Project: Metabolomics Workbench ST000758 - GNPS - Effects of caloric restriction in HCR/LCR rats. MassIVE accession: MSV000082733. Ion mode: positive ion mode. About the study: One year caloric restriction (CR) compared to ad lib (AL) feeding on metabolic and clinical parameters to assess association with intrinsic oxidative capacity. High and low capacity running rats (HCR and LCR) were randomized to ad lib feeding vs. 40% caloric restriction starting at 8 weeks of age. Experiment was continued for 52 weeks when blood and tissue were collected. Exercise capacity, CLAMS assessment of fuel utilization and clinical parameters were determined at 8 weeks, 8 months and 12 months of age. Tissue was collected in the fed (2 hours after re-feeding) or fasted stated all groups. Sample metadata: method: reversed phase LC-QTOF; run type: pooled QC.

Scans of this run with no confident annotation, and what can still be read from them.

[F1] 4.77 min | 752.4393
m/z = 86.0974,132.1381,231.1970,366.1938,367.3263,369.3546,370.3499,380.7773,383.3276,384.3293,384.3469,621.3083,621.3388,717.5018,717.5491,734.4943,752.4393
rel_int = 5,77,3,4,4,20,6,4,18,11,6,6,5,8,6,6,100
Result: By mass alone: 132.1381 C7H18NO+, 86.0974 C5H12N+. Formula: undetermined. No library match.

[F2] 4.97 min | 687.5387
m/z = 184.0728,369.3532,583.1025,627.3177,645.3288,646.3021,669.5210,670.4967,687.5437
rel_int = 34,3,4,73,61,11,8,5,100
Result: Ion formula C38H76N2O6P+; adduct and structure open. This scan alone may not settle the call.

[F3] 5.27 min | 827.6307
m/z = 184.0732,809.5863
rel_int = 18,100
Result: Tentative composition C46H88N2O8P+. This ion alone may not settle the call.

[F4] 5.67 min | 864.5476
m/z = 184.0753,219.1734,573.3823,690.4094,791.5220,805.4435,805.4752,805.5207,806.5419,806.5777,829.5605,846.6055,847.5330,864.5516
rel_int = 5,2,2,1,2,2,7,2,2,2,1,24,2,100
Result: Tentative composition C46H84KNO9P+. This ion alone may not settle the call.

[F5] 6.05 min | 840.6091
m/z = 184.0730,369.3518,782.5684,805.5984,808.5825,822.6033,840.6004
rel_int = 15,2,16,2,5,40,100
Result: Precursor loses H2O to 822.6033, CH4O to 808.5825. Formula: undetermined. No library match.

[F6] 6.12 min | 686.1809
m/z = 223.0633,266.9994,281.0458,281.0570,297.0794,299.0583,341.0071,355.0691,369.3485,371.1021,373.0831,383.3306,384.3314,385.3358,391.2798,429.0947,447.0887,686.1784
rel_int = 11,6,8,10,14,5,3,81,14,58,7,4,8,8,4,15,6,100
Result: Likely siloxane background ion. (p = 0.95)

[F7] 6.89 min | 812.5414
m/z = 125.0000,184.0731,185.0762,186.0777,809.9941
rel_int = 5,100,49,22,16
assignment = C2H6O4P+,C5H15NO4P+,-,-,-
Result: C44H79NO10P+; most likely C44H78NO10P as [M+H]+. No structure assigned. Class: Glycerophospholipids. (p = 0.84)

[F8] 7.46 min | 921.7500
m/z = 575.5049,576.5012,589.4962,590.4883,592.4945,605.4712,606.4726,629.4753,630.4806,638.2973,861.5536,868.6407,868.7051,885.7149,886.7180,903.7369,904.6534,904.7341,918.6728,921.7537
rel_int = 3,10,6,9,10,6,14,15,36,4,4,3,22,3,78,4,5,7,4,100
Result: Tentative composition C55H102NO9+. What was isolated is the M+1 isotope of that ion. (p = 0.64)

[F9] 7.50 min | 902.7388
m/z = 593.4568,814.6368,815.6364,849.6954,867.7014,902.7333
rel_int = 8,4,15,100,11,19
assignment = -,-,C50H87O8+ loss of C5H13N,C55H93O6+ loss of 2 H2O + NH3,-,-
Result: Tentative composition C55H100NO8+. The call may need more than this one scan. (p = 0.52)

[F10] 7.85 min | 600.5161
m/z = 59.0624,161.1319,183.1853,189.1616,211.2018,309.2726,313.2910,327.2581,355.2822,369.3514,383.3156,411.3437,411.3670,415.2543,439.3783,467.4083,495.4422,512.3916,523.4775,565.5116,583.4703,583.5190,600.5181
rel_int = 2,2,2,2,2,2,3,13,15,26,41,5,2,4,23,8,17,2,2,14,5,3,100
assignment = -,C12H17+,-,-,-,-,C23H37+,C22H33NO+•,C21H39O4+,-,C23H43O4+,-,-,-,C27H51O4+,C29H55O4+,C31H59O4+,-,-,-,-,-,C35H70NO6+ precursor
Result: Tentative composition C35H70NO6+. Class: Glycerolipids. (p = 0.87)

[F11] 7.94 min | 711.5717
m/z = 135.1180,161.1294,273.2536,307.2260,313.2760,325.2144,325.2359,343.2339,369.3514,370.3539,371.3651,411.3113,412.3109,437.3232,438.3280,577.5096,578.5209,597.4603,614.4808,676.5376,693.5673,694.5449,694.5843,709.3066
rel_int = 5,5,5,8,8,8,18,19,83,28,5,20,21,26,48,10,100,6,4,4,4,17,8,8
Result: Precursor loses NH3 to 694.5449. By mass alone: 135.1180 C10H15+. Formula: undetermined. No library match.

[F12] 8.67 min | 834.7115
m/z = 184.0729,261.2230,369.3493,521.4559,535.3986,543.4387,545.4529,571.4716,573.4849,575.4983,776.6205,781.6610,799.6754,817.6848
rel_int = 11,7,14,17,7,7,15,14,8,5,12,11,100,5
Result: Tentative composition C51H96NO7+. This scan alone may not settle the call.

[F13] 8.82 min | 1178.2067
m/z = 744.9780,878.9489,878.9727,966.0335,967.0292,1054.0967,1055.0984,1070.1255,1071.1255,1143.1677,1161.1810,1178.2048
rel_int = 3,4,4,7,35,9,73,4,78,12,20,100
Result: Precursor loses NH3 to 1161.1810, H2O + NH3 to 1143.1677. Formula: undetermined. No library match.

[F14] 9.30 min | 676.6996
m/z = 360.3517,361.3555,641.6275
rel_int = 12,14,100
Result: Likely inorganic or metal-containing ion. (p = 0.80)

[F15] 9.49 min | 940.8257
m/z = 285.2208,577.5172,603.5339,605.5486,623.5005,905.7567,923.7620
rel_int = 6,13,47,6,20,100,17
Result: Tentative composition C60H110NO6+. The call may need more than this one scan. Much of the strong signal is not assigned to this ion.

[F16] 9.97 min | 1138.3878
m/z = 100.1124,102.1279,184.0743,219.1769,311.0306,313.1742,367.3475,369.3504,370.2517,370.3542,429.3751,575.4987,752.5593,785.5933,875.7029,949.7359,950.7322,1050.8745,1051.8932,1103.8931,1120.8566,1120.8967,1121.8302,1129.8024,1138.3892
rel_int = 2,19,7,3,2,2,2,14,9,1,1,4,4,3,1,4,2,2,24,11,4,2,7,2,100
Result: By mass alone: 102.1279 C6H16N+, 100.1124 C6H14N+. Formula: undetermined. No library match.
